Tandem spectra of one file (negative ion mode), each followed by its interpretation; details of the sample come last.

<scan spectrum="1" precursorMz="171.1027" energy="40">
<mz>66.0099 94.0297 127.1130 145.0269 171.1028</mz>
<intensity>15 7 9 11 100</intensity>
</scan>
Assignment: Ion C9H15O3-, likely [M-H]- of C9H16O3; structure open. RT 0.8 min.

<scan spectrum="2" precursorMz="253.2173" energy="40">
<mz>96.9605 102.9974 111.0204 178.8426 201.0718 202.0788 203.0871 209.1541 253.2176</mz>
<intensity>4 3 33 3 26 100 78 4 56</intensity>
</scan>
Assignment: Ion C16H29O2-, likely [M-H]- of C16H30O2; structure open. Much of the strong signal is not assigned to this ion. RT 0.8 min.

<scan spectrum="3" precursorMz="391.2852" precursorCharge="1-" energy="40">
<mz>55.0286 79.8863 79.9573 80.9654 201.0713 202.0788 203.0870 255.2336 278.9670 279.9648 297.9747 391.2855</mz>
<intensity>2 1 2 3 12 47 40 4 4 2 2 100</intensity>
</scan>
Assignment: The ion is C24H39O4-. A better scan would help confirm this. RT 0.8 min.

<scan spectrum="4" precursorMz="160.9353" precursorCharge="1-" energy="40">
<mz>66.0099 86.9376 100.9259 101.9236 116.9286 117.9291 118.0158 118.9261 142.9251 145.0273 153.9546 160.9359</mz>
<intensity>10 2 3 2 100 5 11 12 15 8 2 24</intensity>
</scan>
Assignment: Likely inorganic or metal-containing ion. Confidence 0.80. RT 0.8 min.

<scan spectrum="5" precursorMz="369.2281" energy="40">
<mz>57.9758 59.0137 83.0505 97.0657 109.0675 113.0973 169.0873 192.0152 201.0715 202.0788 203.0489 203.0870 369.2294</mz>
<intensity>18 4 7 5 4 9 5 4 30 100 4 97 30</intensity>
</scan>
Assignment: The ion is C20H33O6-. A better scan would help confirm this. RT 0.9 min.

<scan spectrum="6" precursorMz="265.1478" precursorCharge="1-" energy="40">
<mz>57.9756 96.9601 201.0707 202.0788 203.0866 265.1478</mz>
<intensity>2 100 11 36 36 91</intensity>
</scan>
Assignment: [M-H]- of C12H26O4S; probably Dodecyl sulfate, CCCCCCCCCCCCOS(=O)(=O)O or a near isomer. Likely class: Organic sulfuric acids and derivatives. Confidence 0.84. RT 0.9 min.
Candidates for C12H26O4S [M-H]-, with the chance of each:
- Dodecyl sulfate, CCCCCCCCCCCCOS(=O)(=O)O 0.84
- other 0.16
Fragment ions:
- 96.9601 HO4S-
- 265.1478 C12H25O4S- (precursor)

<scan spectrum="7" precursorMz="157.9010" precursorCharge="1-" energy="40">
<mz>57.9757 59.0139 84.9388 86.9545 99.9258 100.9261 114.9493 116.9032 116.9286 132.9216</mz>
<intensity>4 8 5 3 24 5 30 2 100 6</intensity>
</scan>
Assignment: Likely inorganic or metal-containing ion. Confidence 0.65. RT 0.9 min.

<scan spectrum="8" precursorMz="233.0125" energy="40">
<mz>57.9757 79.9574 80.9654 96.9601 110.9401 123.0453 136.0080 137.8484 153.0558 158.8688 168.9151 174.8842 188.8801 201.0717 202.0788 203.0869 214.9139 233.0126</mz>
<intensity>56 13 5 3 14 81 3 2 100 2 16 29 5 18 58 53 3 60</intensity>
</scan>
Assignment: Ion C8H9O6S-, likely [M-H]- of C8H10O6S; structure open. The spectrum may be mixed. RT 0.9 min.

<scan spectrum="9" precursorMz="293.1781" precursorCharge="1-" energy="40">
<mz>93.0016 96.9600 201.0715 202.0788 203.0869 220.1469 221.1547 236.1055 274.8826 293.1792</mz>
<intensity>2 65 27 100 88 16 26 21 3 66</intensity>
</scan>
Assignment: Likely copper adduct ion: CuC14H32NO-. Confidence 0.62. RT 0.9 min.

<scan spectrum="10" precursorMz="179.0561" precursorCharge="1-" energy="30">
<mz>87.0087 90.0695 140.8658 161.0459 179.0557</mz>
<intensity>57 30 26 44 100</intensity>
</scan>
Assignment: Ion C6H11O6-, likely [M-H]- of C6H12O6; structure open. Confidence 0.84. The spectrum may be mixed. RT 0.9 min.
Candidates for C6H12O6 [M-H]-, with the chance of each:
- myo-Inositol, OC1C(O)C(O)C(O)C(O)C1O 0.36
- 3-deoxy-arabino-hexonic acid, O=C(O)C(O)CC(O)C(O)CO 0.08
- other 0.56
Fragment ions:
- 87.0087 C3H3O3-
- 161.0459 C6H9O5-
- 179.0557 C6H11O6- (precursor)

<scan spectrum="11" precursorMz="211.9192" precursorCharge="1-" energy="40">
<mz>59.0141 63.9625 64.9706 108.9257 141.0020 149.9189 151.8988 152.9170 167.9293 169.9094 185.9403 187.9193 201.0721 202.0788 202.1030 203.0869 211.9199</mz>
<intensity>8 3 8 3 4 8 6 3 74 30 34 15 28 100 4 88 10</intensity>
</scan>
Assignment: Likely inorganic or metal-containing ion. Confidence 0.80. RT 0.9 min.

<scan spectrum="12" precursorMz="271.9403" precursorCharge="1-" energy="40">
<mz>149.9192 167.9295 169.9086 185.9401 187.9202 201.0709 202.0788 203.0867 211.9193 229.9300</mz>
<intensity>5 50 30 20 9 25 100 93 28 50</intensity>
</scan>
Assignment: Neutral losses: C2H2O to 229.9300, C2H4O2 to 211.9193, C3H2O3 to 185.9401. RT 0.9 min.

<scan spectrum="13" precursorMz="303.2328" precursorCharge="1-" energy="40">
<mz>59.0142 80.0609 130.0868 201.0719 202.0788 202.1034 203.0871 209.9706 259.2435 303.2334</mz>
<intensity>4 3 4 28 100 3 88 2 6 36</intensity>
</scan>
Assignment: Best ion formula, uncertain: C20H31O2-. Much of the strong signal is not assigned to this ion. RT 0.9 min.

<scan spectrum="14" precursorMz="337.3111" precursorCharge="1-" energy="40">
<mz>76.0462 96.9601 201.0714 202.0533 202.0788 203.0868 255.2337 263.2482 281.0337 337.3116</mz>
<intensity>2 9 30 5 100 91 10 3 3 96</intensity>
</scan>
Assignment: The ion is C22H41O2-. Much of the strong signal is not assigned to this ion. RT 0.9 min.

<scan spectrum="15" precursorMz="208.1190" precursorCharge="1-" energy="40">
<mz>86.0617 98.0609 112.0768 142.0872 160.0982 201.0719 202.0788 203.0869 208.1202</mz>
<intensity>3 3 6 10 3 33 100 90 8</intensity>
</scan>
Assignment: Best ion formula, uncertain: C8H18NO5-. Much of the strong signal is not assigned to this ion. RT 0.9 min.

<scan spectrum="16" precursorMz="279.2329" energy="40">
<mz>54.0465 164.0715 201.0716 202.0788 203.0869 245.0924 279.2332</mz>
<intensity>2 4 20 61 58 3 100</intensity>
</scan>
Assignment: Best ion formula, uncertain: C18H31O2-. Much of the strong signal is not assigned to this ion. RT 0.9 min.

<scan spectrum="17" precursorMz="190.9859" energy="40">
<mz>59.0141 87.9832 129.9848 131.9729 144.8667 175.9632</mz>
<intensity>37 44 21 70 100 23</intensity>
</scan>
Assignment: Likely inorganic or metal-containing ion. Confidence 0.80. RT 0.9 min.

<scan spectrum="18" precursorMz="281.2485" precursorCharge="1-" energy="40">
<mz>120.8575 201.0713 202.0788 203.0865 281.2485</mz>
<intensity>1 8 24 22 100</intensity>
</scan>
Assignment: The ion is C18H33O2-. RT 0.9 min.

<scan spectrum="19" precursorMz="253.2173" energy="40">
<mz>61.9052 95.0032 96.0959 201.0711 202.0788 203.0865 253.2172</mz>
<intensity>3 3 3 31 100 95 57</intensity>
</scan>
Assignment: Ion C16H29O2-, likely [M-H]- of C16H30O2; structure open. Much of the strong signal is not assigned to this ion. RT 0.9 min.

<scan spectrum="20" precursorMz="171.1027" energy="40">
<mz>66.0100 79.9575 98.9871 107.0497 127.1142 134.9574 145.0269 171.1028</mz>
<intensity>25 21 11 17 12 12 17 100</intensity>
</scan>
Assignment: Best ion formula, uncertain: C9H15O3-. RT 0.9 min.

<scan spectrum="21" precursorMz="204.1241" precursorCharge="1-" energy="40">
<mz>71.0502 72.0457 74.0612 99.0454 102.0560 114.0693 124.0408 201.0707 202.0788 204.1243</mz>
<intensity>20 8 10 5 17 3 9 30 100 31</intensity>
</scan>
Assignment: The ion is C9H18NO4-. RT 0.9 min.

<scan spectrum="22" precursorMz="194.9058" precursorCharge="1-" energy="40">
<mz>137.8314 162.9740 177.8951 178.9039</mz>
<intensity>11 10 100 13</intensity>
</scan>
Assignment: Likely inorganic or metal-containing ion. Confidence 0.65. RT 0.9 min.

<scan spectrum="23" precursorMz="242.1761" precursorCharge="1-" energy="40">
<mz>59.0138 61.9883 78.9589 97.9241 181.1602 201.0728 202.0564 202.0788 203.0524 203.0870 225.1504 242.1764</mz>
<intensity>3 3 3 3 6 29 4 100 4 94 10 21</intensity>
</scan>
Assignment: The ion is C13H24NO3-. A better scan would help confirm this. Much of the strong signal is not assigned to this ion. RT 0.9 min.

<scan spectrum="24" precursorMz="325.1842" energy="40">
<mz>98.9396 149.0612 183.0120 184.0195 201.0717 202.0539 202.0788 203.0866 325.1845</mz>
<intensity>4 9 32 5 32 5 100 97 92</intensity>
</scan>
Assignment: Formula candidates: C19H22FN4- (54% of fragment height). RT 0.9 min.

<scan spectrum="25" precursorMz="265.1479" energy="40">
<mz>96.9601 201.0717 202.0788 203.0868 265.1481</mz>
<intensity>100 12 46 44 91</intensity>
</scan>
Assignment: [M-H]- of C12H26O4S; probably Dodecyl sulfate, CCCCCCCCCCCCOS(=O)(=O)O or a near isomer. RT 1.0 min.

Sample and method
Mass spectrometer: Thermo Orbitrap Exploris 120
Preparation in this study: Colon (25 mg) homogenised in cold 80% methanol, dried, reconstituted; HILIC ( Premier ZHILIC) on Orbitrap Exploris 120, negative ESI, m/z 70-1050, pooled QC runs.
Run type: pooled QC
Sample: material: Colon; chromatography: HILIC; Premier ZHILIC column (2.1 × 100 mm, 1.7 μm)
Title: In Vivo Metabolic Flux Analysis of Glycolysis and the Pentose Phosphate Pathway Using U-¹³C-Glucose Stable Isotope Tracing
